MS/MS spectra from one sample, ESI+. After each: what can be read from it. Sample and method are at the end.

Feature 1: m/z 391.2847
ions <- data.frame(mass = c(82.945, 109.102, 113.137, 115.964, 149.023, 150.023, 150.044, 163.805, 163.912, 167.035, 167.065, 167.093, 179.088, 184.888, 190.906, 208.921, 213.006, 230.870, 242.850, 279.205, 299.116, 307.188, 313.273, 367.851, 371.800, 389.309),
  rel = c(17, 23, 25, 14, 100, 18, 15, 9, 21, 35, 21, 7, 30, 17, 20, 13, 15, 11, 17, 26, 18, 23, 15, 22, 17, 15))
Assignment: Composition C24H39O4+; not identified further. Some main peaks are unassigned, so the spectrum may be mixed. tR 522 s.

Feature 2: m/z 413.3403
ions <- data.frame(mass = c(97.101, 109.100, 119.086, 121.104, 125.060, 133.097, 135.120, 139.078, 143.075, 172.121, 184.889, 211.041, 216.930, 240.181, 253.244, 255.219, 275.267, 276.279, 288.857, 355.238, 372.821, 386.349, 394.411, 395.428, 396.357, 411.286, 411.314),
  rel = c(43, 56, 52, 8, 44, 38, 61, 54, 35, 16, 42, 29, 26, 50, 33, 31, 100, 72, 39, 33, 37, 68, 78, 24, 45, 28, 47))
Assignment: Fragments with one fitting formula: 119.086 C9H11+, 97.101 C7H13+. tR 495 s.

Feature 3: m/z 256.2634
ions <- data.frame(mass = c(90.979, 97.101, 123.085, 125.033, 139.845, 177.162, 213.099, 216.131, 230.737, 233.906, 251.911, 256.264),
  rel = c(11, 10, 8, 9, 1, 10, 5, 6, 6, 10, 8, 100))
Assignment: Tentative composition C16H34NO+. tR 492 s.

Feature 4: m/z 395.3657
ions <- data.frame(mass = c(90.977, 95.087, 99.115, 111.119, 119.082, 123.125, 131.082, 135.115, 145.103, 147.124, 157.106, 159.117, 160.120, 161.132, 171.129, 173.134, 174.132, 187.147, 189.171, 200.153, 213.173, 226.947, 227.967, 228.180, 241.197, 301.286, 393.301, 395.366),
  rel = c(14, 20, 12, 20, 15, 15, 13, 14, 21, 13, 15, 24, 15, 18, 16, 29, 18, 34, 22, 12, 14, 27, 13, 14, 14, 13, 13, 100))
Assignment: Tentative composition C29H47+. A better scan would help confirm this. Some main peaks are unassigned, so the spectrum may be mixed. tR 522 s.

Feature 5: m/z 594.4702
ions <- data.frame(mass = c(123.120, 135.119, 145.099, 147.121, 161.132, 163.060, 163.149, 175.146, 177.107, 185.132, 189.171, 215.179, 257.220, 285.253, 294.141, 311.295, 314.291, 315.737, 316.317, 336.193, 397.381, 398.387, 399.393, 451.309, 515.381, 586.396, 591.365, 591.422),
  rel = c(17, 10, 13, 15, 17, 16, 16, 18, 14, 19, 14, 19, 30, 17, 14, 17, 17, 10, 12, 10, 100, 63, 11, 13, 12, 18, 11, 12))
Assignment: Tentatively Daucosterol, CCC(CCC(C)C1CCC2C3CC=C4CC(OC5OC(CO)C(O)C(O)C5O)CCC4(C)C3CCC12C)C(C)C or a related isomer (C35H60O6, [M+NH4]+). Likely class: Steroids and steroid derivatives. tR 516 s.
Peak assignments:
  161.132 C12H17+
  163.060 C6H11O5+
  163.149 C12H19+
  175.146 C13H19+
  185.132 C14H17+
  215.179 C16H23+
  311.295 C20H39O2+
  397.381 C29H49+
  451.309 C26H43O6+
Structure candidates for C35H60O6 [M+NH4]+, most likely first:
  0.25 Daucosterol, CCC(CCC(C)C1CCC2C3CC=C4CC(OC5OC(CO)C(O)C(O)C5O)CCC4(C)C3CCC12C)C(C)C
  0.75 other

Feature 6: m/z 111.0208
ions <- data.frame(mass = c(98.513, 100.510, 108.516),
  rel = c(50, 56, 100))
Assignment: Tentative composition C2H8O3P+. A better scan would help confirm this. Some main peaks are unassigned, so the spectrum may be mixed. tR 521 s.

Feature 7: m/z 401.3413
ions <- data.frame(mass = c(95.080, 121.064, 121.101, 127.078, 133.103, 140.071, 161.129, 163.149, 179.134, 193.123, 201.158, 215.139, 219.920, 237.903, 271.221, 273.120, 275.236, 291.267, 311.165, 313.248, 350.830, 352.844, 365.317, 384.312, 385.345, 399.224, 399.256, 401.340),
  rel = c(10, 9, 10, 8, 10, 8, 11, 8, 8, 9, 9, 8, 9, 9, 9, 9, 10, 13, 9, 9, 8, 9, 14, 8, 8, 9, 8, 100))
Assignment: Tentative composition C27H45O2+. tR 503 s.

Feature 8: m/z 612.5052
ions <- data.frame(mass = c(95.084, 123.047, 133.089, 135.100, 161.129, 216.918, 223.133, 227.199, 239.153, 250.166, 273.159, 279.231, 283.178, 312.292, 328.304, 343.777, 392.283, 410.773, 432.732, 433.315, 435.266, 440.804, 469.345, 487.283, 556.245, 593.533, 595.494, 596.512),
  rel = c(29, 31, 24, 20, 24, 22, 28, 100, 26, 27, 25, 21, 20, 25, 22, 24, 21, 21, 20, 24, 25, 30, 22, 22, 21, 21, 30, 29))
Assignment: Tentative composition C32H70NO9+. A better scan would help confirm this. tR 493 s.

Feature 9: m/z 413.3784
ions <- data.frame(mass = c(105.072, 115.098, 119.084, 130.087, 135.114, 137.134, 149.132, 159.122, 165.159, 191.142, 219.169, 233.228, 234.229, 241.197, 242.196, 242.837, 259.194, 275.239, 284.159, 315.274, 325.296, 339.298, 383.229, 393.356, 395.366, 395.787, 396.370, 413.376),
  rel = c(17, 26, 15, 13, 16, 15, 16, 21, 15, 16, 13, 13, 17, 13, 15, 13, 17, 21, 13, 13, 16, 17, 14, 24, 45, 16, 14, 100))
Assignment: Tentative composition C29H49O+. Some main peaks are unassigned, so the spectrum may be mixed. tR 490 s.

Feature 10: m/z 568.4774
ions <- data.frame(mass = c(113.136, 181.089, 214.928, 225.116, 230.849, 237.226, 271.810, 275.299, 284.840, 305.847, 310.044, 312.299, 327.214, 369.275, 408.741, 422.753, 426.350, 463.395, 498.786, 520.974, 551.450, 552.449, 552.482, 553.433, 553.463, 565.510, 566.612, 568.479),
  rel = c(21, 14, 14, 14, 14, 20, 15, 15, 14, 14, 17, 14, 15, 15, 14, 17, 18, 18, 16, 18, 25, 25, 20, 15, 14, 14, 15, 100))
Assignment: Composition C30H66NO8+; not identified further. A better scan would help confirm this. Some main peaks are unassigned, so the spectrum may be mixed. tR 493 s.

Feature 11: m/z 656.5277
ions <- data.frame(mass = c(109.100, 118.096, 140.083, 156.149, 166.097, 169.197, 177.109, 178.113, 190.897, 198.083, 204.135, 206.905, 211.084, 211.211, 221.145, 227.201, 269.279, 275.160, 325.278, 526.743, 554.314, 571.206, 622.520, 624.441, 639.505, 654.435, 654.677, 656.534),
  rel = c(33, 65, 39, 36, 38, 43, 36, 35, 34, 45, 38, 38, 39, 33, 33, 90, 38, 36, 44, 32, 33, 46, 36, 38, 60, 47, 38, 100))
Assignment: Tentative composition C34H74NO10+. A better scan would help confirm this. Some main peaks are unassigned, so the spectrum may be mixed. tR 490 s.

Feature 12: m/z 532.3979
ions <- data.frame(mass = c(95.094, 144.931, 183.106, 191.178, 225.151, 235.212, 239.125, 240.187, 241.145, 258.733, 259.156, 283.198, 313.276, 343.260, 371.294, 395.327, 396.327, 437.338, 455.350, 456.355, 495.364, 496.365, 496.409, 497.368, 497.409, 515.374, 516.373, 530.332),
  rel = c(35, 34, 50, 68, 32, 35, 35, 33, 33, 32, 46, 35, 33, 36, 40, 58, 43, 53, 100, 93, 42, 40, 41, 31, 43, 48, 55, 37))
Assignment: Tentative composition C32H54NO5+. A better scan would help confirm this. Some main peaks are unassigned, so the spectrum may be mixed. tR 490 s.

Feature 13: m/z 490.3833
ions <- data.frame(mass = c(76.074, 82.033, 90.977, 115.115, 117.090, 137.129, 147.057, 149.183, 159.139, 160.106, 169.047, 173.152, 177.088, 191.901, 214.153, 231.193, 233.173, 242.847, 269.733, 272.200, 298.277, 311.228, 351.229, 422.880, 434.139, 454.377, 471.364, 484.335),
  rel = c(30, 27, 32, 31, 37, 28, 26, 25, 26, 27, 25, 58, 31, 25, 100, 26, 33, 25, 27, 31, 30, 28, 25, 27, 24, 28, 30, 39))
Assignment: Fragments with one fitting formula: 159.139 C9H19O2+, 76.074 C3H10NO+. tR 500 s.

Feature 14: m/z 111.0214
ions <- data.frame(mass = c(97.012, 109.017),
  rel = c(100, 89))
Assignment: Tentative composition C2H8O3P+. A better scan would help confirm this. tR 525 s.

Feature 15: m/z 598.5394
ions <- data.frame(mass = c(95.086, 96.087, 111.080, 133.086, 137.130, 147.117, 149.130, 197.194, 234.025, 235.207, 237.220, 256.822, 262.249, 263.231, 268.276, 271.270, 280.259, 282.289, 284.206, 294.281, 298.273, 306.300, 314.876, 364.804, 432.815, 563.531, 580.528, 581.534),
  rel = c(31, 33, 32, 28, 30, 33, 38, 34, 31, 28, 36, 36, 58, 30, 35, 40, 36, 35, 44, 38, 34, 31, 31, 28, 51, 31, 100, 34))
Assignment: Tentative composition C36H72NO5+. Some main peaks are unassigned, so the spectrum may be mixed. tR 527 s.

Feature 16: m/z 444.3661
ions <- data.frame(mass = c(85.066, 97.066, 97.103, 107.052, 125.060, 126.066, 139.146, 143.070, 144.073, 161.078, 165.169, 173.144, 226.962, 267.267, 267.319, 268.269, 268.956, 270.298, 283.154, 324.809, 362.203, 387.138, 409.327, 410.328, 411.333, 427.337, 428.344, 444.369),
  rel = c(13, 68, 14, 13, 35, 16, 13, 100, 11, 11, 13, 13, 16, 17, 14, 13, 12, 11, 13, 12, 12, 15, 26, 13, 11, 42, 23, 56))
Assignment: Tentative composition C25H50NO5+. A better scan would help confirm this. tR 510 s.

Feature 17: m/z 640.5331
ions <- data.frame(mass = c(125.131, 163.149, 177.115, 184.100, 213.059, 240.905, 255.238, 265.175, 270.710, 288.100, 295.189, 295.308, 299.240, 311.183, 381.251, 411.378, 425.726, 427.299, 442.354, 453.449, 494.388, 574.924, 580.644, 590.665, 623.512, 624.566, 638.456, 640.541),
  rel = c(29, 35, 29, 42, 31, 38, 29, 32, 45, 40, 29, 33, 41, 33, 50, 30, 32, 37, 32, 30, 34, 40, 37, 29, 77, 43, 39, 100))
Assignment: Tentative composition C34H74NO9+. A better scan would help confirm this. Some main peaks are unassigned, so the spectrum may be mixed. tR 529 s.

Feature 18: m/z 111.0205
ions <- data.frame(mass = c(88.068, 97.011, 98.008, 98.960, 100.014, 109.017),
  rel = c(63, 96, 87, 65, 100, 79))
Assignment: Tentative composition C2H8O3P+. A better scan would help confirm this. Some main peaks are unassigned, so the spectrum may be mixed. tR 490 s.

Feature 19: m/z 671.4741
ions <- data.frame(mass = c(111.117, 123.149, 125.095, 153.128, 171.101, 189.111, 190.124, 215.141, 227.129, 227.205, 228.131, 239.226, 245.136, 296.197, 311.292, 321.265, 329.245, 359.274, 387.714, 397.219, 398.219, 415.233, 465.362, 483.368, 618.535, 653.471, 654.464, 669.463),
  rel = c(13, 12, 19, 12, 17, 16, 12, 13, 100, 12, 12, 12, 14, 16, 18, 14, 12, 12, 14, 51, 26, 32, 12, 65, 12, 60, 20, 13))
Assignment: Fragments with one fitting formula: 153.128 C10H17O+, 111.117 C8H15+. tR 508 s.

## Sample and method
Source: Homo sapiens
Mass spectrometer: maXis
Study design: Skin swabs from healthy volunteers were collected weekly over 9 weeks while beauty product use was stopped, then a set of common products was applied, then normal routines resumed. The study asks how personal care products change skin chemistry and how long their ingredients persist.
Run details: time: week 5.5; clinical group: healthy; material: skin swab, Foot; treatment: common beauty products applied; method: C18 positive ESI, maXis Q-TOF
Dataset: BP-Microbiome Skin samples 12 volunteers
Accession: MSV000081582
